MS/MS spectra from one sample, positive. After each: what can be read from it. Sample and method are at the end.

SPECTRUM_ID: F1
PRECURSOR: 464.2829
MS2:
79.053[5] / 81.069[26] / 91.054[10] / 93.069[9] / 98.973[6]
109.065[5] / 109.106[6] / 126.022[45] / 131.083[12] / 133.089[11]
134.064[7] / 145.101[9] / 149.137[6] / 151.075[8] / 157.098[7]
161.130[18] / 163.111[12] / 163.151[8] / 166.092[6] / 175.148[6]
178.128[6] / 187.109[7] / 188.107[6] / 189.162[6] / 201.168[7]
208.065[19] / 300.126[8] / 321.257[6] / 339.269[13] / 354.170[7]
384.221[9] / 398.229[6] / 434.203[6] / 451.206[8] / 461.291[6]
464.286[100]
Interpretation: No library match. No formula scored well. By mass alone: 145.101 C11H13+, 109.065 C7H9O+, 93.069 C7H9+, 91.054 C7H7+, 81.069 C6H9+. Commonly read as 91.054 (benzyl or tropylium), though other structures fit. Elutes at 3.9 min.

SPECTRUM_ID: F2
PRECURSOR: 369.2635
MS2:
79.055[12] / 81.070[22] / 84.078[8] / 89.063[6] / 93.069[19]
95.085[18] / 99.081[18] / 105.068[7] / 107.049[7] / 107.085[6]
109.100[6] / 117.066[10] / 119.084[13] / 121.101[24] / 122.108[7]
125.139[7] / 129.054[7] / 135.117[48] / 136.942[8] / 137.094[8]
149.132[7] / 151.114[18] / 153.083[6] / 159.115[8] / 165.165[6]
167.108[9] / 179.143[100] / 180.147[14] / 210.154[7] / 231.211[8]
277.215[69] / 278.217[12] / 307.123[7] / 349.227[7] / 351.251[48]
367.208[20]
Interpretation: Ion C21H37O5+, likely [M+H]+ of C21H36O5; structure open. Elutes at 4.1 min.
Assigned peaks: 351.251: C21H35O4+ loss of H2O; 277.215: C18H29O2+ loss of C3H8O3; 231.211: C17H27+; 179.143: C12H19O+; 159.115: C12H15+; 149.132: C11H17+; 135.117: C10H15+; 129.054: C6H9O3+; 121.101: C9H13+; 109.100: C8H13+; 107.085: C8H11+; 107.049: C7H7O+; 95.085: C7H11+; 93.069: C7H9+; 81.070: C6H9+

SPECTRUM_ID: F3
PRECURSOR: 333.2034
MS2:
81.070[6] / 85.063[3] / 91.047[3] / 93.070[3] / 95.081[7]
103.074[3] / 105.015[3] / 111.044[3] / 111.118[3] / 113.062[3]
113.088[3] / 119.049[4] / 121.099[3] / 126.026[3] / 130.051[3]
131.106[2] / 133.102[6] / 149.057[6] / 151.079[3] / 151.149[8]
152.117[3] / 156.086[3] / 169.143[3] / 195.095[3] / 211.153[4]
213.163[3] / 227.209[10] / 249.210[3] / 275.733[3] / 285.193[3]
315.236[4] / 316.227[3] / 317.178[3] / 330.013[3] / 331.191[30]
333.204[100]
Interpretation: Ion formula C18H30NaO4+; adduct and structure open. This ion alone may not settle the call. Elutes at 4.0 min.

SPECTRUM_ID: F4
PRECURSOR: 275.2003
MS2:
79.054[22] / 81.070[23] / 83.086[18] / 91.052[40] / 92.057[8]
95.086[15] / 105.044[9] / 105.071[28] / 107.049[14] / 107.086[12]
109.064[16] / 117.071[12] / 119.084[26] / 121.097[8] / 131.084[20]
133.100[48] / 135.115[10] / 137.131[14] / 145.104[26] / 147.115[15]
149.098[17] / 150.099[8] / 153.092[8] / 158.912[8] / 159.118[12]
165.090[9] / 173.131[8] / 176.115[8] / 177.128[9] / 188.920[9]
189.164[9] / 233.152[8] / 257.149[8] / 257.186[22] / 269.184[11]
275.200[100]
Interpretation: Ion formula C18H27O2+; adduct and structure open. This scan alone may not settle the call. Elutes at 4.3 min.

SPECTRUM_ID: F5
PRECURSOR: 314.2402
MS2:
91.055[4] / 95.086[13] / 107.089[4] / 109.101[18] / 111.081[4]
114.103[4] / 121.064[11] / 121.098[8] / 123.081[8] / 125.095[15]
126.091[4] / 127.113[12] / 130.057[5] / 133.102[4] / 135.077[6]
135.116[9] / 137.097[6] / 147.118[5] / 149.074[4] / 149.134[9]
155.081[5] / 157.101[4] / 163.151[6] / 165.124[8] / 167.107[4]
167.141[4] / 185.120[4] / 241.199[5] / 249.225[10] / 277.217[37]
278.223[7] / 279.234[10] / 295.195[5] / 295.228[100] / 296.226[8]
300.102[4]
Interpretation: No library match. No formula scored well. By mass alone: 109.101 C8H13+, 95.086 C7H11+. Elutes at 3.8 min.

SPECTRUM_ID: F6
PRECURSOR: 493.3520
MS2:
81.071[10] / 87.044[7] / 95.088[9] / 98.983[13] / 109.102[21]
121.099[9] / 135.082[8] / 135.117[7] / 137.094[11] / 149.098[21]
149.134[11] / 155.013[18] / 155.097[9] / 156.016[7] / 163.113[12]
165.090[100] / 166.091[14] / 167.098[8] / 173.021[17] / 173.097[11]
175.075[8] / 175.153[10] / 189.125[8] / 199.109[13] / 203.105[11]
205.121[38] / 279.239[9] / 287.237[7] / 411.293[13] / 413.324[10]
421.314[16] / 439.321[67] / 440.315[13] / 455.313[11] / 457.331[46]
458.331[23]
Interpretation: Best ion formula, uncertain: C29H49O6+. Elutes at 4.2 min.

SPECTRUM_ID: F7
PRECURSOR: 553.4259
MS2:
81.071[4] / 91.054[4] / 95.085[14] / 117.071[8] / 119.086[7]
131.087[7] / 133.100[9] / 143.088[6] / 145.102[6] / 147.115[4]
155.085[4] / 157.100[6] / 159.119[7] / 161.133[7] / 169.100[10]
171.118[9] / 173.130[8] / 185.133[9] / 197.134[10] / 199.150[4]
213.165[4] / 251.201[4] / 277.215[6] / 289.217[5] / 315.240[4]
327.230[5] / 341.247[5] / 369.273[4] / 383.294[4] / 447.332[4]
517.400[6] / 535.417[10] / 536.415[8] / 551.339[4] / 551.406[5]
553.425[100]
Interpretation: Best ion formula, uncertain: C36H57O4+. Elutes at 4.2 min.

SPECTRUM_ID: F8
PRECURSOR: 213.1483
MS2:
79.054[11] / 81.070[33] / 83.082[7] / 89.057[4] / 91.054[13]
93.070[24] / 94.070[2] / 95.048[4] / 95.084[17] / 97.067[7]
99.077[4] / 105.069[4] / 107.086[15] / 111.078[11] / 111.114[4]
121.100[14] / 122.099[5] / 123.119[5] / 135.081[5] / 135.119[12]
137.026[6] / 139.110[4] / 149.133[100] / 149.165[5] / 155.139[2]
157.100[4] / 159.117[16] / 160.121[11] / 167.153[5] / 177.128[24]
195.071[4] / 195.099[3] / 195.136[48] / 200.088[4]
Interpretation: Ion formula C12H21O3+; adduct and structure open. This ion alone may not settle the call. Elutes at 3.8 min.

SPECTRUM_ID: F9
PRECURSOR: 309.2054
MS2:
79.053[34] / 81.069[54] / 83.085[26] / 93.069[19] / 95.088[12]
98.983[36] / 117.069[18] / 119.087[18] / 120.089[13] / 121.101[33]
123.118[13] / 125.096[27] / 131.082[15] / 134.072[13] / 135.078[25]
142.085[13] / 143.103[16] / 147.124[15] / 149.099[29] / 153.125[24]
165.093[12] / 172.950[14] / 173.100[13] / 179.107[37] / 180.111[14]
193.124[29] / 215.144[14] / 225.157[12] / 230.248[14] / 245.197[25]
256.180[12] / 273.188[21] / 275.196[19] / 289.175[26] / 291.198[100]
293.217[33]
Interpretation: Best ion formula, uncertain: C18H29O4+. Elutes at 3.8 min.

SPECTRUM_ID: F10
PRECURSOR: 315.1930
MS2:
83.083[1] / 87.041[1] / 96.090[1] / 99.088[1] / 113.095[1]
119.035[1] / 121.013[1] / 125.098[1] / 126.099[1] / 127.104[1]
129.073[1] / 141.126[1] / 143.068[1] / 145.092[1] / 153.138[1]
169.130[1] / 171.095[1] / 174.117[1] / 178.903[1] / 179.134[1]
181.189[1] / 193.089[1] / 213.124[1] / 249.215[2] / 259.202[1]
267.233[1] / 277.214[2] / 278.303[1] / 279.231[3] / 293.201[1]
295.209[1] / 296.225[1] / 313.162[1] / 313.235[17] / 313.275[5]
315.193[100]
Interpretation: Ion formula C18H28NaO3+; adduct and structure open. This ion alone may not settle the call. Elutes at 4.3 min.

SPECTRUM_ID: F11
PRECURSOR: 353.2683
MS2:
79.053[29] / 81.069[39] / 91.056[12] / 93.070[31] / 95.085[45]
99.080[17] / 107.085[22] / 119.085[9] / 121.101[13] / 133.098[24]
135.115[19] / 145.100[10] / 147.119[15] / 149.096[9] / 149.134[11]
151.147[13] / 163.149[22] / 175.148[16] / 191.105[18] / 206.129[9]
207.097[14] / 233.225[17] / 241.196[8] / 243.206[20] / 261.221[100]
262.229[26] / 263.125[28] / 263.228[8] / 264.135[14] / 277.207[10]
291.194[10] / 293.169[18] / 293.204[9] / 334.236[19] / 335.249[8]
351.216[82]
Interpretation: Tentatively the lipid MG 18:3 (C21H36O4, [M+H]+). Elutes at 3.9 min.
Assigned peaks: 291.194: C18H27O3+ loss of C3H10O; 262.229: C18H30O+•; 261.221: C18H29O+ loss of C3H8O3; 233.225: C17H29+; 175.148: C13H19+; 151.147: C11H19+; 149.096: C10H13O+; 145.100: C11H13+; 121.101: C9H13+; 119.085: C9H11+; 107.085: C8H11+; 99.080: C6H11O+; 95.085: C7H11+; 93.070: C7H9+; 81.069: C6H9+; 79.053: C6H7+

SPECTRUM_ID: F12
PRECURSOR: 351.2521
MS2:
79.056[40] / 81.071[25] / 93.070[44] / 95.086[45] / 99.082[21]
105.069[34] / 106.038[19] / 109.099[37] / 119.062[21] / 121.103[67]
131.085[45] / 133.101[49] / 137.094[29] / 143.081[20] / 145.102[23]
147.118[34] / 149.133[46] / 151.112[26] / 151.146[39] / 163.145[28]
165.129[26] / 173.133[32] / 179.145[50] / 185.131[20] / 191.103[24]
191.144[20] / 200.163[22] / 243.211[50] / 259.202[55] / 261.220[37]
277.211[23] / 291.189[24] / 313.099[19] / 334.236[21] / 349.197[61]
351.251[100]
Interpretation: Ion formula C21H35O4+; adduct and structure open. Elutes at 4.0 min.

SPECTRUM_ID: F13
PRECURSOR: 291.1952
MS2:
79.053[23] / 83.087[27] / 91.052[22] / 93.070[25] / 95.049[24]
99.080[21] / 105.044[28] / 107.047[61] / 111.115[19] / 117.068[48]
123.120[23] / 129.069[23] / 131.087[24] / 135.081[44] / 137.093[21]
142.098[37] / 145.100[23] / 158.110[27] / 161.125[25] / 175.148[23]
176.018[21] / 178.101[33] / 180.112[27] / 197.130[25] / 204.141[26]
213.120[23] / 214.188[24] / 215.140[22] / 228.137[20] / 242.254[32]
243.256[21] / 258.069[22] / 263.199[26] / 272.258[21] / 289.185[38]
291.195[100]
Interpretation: Ion formula C18H27O3+; adduct and structure open. Elutes at 3.9 min.

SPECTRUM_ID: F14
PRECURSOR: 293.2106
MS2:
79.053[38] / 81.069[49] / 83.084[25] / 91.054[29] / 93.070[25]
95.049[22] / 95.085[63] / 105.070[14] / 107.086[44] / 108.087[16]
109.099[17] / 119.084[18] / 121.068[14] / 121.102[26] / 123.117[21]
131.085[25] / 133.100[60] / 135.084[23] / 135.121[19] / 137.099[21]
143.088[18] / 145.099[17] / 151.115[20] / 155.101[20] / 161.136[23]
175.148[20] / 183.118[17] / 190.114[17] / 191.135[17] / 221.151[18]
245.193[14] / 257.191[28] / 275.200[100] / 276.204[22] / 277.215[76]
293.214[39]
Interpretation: Ion formula C18H29O3+; adduct and structure open. Elutes at 3.6 min.

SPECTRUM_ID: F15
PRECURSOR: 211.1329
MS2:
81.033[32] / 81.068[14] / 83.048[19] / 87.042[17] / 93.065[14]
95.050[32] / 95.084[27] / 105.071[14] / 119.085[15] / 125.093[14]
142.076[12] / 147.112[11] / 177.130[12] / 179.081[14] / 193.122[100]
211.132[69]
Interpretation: Ion C12H19O3+, likely [M+H]+ of C12H18O3; structure open. Elutes at 4.2 min.
Assigned peaks: 211.132: C12H19O3+ (precursor); 193.122: C12H17O2+ loss of H2O; 119.085: C9H11+ loss of C3H8O3; 95.084: C7H11+; 81.033: C5H5O+

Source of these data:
Source: Homo sapiens
Instrument: maXis
Study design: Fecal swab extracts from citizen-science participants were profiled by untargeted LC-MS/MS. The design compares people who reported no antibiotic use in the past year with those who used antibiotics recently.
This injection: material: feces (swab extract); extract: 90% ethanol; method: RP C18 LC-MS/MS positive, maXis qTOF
Dataset: AMG 500 antibiotics 09222016
